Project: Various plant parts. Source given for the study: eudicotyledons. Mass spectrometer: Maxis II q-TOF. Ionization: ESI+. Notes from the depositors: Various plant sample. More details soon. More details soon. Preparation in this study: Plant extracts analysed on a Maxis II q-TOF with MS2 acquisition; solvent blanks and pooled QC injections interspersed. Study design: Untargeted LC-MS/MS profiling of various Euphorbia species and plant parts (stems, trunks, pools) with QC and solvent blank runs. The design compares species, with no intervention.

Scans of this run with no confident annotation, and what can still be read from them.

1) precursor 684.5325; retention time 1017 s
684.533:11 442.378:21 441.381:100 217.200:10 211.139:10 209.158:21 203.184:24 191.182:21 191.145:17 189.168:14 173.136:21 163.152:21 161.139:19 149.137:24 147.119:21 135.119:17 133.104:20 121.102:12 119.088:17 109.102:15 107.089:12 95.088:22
By mass alone: 109.102 C8H13+. No confident formula. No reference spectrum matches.

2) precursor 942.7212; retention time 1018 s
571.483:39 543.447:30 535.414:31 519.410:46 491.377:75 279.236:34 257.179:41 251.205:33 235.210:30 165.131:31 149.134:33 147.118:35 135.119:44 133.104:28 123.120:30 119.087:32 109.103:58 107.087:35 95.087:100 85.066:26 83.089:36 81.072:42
By mass alone: 107.087 C8H11+, 95.087 C7H11+. No confident formula. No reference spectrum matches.

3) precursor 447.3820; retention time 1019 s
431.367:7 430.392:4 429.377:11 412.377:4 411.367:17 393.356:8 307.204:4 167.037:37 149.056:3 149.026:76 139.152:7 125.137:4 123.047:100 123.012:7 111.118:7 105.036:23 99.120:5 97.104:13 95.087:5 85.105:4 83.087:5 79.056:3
Tentative composition C29H51O3+. Another ion of the same compound would help confirm this. Some main peaks are unassigned, so the spectrum may be mixed.

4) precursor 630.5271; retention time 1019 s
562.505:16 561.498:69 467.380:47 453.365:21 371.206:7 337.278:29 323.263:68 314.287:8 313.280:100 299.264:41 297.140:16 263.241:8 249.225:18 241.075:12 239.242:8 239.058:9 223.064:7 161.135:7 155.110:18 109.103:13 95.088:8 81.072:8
Composition C36H72NO7+; not identified further. This scan alone may not settle the call.

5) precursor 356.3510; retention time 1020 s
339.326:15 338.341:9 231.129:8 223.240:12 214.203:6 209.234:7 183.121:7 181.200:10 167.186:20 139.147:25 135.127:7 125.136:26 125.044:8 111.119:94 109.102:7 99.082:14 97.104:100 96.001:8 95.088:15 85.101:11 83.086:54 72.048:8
Composition C22H46NO2+; not identified further. Some main peaks are unassigned, so the spectrum may be mixed.

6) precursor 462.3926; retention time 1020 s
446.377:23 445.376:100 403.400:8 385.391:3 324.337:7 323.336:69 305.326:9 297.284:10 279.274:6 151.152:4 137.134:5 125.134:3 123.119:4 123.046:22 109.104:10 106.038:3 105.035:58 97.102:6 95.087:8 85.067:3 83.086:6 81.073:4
Tentative composition C29H52NO3+. This scan alone may not settle the call. Some main peaks are unassigned, so the spectrum may be mixed.

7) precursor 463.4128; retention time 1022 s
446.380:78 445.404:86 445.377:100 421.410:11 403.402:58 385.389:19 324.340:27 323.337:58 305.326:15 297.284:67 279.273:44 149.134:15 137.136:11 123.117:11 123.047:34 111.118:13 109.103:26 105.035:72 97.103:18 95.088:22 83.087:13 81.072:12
Mass differences fit H2O to 445.404. By mass alone: 111.118 C8H15+, 109.103 C8H13+, 83.087 C6H11+. Formula candidates: C25H55N2O5+ (50% of fragment height). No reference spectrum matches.

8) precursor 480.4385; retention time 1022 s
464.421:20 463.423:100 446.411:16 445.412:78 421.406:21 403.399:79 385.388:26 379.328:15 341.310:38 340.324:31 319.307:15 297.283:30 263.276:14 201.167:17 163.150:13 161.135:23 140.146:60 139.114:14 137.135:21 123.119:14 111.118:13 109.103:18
By mass alone: 111.118 C8H15+. No confident formula. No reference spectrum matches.

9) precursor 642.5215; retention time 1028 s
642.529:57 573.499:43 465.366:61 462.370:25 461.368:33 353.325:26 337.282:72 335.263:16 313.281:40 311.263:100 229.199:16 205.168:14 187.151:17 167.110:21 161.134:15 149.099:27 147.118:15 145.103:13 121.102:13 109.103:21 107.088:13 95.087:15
No confident formula. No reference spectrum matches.

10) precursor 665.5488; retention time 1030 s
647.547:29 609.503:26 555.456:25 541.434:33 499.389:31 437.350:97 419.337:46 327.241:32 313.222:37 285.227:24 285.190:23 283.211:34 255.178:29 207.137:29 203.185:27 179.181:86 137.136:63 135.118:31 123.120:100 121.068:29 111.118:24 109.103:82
By mass alone: 111.118 C8H15+. No confident formula. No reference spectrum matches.

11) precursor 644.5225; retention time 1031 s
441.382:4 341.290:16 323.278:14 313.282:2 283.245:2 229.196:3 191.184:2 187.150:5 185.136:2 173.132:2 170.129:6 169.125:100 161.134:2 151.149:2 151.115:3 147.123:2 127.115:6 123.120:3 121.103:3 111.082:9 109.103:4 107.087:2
Composition C40H70NO5+; not identified further. This scan alone may not settle the call. Some main peaks are unassigned, so the spectrum may be mixed.

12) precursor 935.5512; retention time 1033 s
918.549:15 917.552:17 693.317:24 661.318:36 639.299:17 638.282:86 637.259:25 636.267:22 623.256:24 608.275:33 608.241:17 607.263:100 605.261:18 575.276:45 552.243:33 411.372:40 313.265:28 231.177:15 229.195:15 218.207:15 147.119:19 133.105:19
No confident formula. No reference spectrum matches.

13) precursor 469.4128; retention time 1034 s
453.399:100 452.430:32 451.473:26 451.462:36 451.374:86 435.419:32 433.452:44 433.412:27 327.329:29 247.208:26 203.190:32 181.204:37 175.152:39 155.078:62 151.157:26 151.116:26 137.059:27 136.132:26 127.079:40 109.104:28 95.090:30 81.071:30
By mass alone: 81.071 C6H9+. No confident formula. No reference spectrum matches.

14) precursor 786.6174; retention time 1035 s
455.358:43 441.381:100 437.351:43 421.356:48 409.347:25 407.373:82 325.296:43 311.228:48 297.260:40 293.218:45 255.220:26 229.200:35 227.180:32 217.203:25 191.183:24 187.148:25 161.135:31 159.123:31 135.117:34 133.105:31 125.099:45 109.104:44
No confident formula. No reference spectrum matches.

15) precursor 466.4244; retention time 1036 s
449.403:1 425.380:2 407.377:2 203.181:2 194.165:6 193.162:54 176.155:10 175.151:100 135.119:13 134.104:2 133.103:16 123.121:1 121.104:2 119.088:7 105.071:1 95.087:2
Tentative composition C27H57NNaO3+. Another ion of the same compound would help confirm this. Some main peaks are unassigned, so the spectrum may be mixed.

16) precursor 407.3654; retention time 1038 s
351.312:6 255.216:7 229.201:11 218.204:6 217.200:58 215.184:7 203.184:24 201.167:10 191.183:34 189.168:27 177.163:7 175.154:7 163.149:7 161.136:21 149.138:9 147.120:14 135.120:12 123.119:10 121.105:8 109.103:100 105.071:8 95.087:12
By mass alone: 109.103 C8H13+, 95.087 C7H11+. No confident formula. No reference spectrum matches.

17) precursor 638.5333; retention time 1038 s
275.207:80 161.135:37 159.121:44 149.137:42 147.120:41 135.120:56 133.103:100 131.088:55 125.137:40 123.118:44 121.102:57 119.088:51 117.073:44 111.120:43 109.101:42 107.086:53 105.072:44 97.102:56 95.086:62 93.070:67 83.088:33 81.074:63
Tentative composition C38H72NO6+. Some main peaks are unassigned, so the spectrum may be mixed.

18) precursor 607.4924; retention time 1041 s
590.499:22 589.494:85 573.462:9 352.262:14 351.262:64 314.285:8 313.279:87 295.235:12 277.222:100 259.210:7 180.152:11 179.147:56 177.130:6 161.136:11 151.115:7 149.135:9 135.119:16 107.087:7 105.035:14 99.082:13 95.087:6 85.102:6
Tentative composition C37H67O6+. Another ion of the same compound would help confirm this. Some main peaks are unassigned, so the spectrum may be mixed.

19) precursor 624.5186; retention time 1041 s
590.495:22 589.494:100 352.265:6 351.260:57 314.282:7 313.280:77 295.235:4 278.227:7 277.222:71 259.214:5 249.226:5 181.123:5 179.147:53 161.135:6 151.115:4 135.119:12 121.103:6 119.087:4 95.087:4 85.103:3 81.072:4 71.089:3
Composition C37H70NO6+; not identified further. This scan alone may not settle the call. Some main peaks are unassigned, so the spectrum may be mixed.

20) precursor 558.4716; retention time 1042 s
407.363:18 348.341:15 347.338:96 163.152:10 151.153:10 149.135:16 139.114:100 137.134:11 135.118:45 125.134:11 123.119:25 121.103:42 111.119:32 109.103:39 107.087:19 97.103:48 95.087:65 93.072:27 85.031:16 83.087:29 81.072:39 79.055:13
Tentative composition C32H64NO6+. Some main peaks are unassigned, so the spectrum may be mixed.

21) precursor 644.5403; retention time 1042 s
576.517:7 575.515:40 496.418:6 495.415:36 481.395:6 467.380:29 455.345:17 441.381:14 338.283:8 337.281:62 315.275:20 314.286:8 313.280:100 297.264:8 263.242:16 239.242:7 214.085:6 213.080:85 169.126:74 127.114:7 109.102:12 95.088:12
Tentative composition C37H74NO7+. This scan alone may not settle the call. Some main peaks are unassigned, so the spectrum may be mixed.

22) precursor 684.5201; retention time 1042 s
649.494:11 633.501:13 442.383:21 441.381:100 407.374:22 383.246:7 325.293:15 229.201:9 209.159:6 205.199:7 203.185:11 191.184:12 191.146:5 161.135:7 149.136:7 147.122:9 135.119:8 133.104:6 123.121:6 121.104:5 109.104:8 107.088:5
Tentative composition C42H70NO6+. Estimated probability 0.82.
